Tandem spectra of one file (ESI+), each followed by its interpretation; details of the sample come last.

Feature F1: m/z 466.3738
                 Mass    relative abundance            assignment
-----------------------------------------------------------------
               89.059                    11
              133.086                    11
              255.231                   999           C16H31O2+
              256.234                   183
              257.239                    17
              449.347                   129
              450.347                    19
              466.371                    37 C24H52NO7+ (precursor)
Tentatively CCCCCCCCCCCCCC(=O)OCCOCCOCCOCCOCCO or a related isomer (C24H48O7, [M+NH4]+). Class: Fatty Acyls. Estimated probability 0.67. Eluted at 421 s.
Candidates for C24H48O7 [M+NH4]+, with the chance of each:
  CCCCCCCCCCCCCC(=O)OCCOCCOCCOCCOCCO (67%)
  not listed (33%)

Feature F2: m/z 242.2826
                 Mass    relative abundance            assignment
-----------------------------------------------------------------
               75.064                    18
               85.101                   119              C6H13+
               97.092                     9
              170.112                    20
              242.282                   999 C16H36N+ (precursor)
The ion is C16H36N+. Class: Organonitrogen compounds. This scan alone may not settle the call. Estimated probability 0.95. Eluted at 422 s.

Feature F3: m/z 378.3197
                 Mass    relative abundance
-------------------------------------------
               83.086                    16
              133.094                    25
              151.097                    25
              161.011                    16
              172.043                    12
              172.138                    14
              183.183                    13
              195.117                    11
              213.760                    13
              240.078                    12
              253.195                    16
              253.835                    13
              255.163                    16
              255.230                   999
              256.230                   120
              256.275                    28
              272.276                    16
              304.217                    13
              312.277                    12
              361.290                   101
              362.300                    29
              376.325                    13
Ion C20H44NO5+, likely [M+NH4]+ of C20H40O5; structure open. Some main peaks are unassigned, so the spectrum may be mixed. Eluted at 422 s.

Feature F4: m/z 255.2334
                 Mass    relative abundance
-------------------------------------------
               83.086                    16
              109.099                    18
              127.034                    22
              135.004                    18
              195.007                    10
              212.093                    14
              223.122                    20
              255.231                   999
Tentative composition C16H31O2+. This scan alone may not settle the call. Eluted at 423 s.

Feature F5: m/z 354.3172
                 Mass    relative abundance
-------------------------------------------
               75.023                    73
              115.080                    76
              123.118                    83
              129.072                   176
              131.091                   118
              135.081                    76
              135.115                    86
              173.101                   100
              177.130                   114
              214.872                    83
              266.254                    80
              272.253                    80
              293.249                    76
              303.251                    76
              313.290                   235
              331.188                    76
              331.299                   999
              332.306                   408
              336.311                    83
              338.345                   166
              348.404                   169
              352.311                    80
By mass alone: 135.115 C10H15+. Eluted at 425 s.

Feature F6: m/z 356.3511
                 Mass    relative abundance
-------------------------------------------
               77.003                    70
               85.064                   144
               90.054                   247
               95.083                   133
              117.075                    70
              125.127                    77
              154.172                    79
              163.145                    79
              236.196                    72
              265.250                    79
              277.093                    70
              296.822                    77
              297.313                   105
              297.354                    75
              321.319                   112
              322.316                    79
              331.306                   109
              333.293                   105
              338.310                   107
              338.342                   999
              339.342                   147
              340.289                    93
Tentative composition C22H46NO2+. Eluted at 429 s.

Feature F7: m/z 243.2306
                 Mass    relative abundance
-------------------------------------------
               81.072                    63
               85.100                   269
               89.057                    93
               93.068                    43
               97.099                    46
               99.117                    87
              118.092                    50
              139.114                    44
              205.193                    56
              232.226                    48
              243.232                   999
Tentatively the lipid FA 15:0 (C15H30O2, [M+H]+). Eluted at 435 s.

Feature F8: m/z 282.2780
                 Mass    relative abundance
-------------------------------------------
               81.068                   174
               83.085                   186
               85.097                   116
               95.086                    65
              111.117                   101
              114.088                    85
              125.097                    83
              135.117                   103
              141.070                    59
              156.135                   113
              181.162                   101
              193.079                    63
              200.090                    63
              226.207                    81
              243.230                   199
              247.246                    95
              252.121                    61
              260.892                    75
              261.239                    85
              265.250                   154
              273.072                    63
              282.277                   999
The ion is C18H36NO+. Eluted at 436 s.

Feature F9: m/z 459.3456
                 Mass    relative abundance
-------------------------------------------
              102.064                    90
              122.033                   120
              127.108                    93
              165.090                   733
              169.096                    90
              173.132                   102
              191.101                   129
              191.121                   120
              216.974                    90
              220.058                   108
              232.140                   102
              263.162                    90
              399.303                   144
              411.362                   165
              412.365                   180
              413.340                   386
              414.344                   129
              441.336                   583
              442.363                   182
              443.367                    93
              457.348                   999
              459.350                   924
By mass alone: 173.132 C13H17+. Eluted at 438 s.

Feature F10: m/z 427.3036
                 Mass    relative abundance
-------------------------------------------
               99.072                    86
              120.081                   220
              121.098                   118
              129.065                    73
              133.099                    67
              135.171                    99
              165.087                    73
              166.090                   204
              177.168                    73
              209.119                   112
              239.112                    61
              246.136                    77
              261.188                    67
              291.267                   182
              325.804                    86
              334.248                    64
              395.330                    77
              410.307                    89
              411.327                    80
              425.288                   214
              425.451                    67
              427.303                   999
By mass alone: 133.099 C10H13+, 120.081 C8H10N+. Eluted at 438 s.

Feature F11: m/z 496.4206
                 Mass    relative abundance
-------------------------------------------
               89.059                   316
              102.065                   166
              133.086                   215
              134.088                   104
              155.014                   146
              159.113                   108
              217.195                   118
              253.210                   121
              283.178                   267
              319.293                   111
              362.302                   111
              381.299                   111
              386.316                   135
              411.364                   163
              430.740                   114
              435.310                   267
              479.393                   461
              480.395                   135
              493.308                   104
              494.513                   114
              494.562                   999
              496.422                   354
Tentative composition C26H58NO7+. This scan alone may not settle the call. Eluted at 438 s.

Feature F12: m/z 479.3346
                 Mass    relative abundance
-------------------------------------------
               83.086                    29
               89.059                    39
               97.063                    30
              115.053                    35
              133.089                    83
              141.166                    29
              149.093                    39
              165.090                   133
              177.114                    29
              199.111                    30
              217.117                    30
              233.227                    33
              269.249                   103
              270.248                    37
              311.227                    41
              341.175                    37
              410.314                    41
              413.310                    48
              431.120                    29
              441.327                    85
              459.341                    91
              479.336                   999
By mass alone: 115.053 C9H7+, 89.059 C4H9O2+, 83.086 C6H11+. Eluted at 439 s.

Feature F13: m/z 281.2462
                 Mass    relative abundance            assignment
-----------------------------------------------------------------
               81.069                   296               C6H9+
               83.084                   416              C6H11+
               97.101                   547              C7H13+
              109.101                   144              C8H13+
              111.117                   220
              119.082                   137
              125.133                   181
              133.100                   139             C10H13+
              151.110                   171            C10H15O+
              161.133                   143
              163.145                   312
              165.124                   162
              181.158                   147            C12H21O+
              189.163                   209
              193.158                   209 C13H21O+ (loss of C5H12O)
              245.225                   575 C18H29+ (loss of 2 H2O)
              246.227                   179
              247.235                   152
              263.236                   999 C18H31O+ (loss of H2O)
              264.236                   156
              265.251                   174
              281.243                   281 C18H33O2+ (precursor)
Ion C18H33O2+, likely [M+H]+ of C18H32O2; structure open. Class: Fatty Acyls. Estimated probability 0.81. Eluted at 441 s.

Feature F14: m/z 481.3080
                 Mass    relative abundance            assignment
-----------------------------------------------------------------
               89.058                    97
               95.085                    10
              102.068                    13
              133.085                   100
              155.099                    16
              166.090                    11
              175.095                    19
              177.112                    69
              188.101                    11
              199.165                    12
              221.136                    38
              239.232                    38
              265.165                    11
              283.261                   439           C18H35O2+
              284.265                   115
              285.268                    19
              309.186                    13
              377.226                    11
              443.776                    10
              479.328                    12
              479.356                    13
              481.306                   999 C29H46KO3+ (precursor)
Tentative composition C29H46KO3+. Another ion of the same compound would help confirm this. Estimated probability 0.58. Eluted at 443 s.

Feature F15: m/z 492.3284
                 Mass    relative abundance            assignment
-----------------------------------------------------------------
               89.058                   156
               98.106                    62
              109.106                    66
              110.063                    70
              123.116                    62              C9H15+
              133.089                   198
              137.127                    60
              144.073                    60
              155.095                    60
              176.112                    56
              178.078                    60
              188.099                    86
              210.113                    80
              227.193                    58
              249.071                    60
              273.259                    62
              283.262                   999           C18H35O2+
              284.263                   276
              311.877                    82
              377.213                    98
              489.316                    66
              490.388                   649
Tentative composition C28H46NO6+. This scan alone may not settle the call. Estimated probability 0.81. Eluted at 444 s.

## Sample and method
Sample origin: Homo sapiens
Instrument: maXis impact HD
Run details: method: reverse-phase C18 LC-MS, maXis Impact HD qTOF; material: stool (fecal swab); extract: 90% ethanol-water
Project: American Gut Phase 1 - Metabolomics
MassIVE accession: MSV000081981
